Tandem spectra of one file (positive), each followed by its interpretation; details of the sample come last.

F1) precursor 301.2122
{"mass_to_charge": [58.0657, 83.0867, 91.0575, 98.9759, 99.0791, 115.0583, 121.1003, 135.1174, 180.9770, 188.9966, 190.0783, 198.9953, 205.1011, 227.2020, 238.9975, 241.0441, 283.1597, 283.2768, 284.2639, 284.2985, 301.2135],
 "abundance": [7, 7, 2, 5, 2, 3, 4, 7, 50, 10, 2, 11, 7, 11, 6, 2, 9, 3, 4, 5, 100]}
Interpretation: Best ion formula, uncertain: C18H30NaO2+. This ion alone may not settle the call. It comes off at 1.6 min.

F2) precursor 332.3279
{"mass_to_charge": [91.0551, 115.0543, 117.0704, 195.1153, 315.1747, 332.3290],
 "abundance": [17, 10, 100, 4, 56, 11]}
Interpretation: [M]+ of C23H42N; probably Benzyl-dimethyl-tetradecylammonium, CCCCCCCCCCCCCC[N+](C)(C)Cc1ccccc1 or a near isomer. Class: Benzene and substituted derivatives. Confidence 0.89. It comes off at 1.6 min.
Peak formulas, by exact mass: 91.0551 C7H7+; 117.0704 C9H9+; 332.3290 precursor
Chance of each structure for C23H42N [M]+: Benzyl-dimethyl-tetradecylammonium, CCCCCCCCCCCCCC[N+](C)(C)Cc1ccccc1 (89%); something else (11%)

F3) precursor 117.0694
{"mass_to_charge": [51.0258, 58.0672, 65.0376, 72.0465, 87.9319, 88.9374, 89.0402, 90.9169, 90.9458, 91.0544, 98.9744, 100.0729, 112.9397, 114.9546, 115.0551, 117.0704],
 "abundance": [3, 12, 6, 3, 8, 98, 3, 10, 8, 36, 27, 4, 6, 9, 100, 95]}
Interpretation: Composition C9H9+; not identified further. It comes off at 1.6 min.

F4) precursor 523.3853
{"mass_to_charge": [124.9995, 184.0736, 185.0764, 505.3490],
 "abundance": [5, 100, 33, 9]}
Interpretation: Tentatively the lipid LPC O-18:2 (C26H52NO6P, [M+NH4]+). Confidence 0.53. It comes off at 1.7 min.
Peak formulas, by exact mass: 184.0736 C5H15NO4P+

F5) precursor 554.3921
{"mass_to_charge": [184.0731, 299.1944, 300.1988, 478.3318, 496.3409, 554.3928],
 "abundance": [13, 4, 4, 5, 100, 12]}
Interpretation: Formula candidates: C33H52N3O4+ (83% of fragment height). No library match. It comes off at 1.7 min.

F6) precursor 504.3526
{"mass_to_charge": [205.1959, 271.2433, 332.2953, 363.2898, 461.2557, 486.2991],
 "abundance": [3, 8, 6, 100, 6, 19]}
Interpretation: Formula candidates: C26H50NO8+ (56% of fragment height). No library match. It comes off at 1.9 min.

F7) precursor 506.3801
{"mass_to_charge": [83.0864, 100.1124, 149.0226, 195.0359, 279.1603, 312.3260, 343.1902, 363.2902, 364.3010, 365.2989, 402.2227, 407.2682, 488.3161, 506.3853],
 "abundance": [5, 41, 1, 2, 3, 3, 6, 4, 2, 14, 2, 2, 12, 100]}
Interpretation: Best ion formula, uncertain: C30H52NO5+. Confidence 0.68. It comes off at 1.9 min.
Peak formulas, by exact mass: 83.0864 C6H11+; 100.1124 C6H14N+; 279.1603 C16H23O4+; 312.3260 C20H42NO+ (C10H10O4 lost); 363.2902 C23H39O3+ (C7H13NO2 lost); 506.3853 precursor
Chance of each structure for C30H51NO5 [M+H]+: CC(CCC(=O)OC(C)(C)C(C)(C)N)C1CCC2C3C(O)CC4CC(O)CCC4(C)C3CC(=O)C12C (in silico) (11%); CC(CCC(=O)OC(C)(C)C(C)(C)N)C1CCC2C3C(=O)C(O)C4CC(O)CCC4(C)C3CCC12C (in silico) (3%); something else (86%)

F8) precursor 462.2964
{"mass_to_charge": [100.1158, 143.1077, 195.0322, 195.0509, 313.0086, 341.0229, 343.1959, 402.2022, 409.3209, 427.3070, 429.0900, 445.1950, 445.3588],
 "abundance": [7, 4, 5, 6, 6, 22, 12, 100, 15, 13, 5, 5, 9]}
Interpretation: Composition C23H45NO6P+; not identified further. This ion alone may not settle the call. Much of the strong signal is not assigned to this ion. It comes off at 2.0 min.

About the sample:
Species: Homo sapiens
Sample metadata: strain: Huh-7; material: cultured liver cells; method: positive mode QTOF
Data set: Metabolomics Workbench ST000665 - GNPS - Nonalcoholic fatty liver disease (NAFLD) Studies
MassIVE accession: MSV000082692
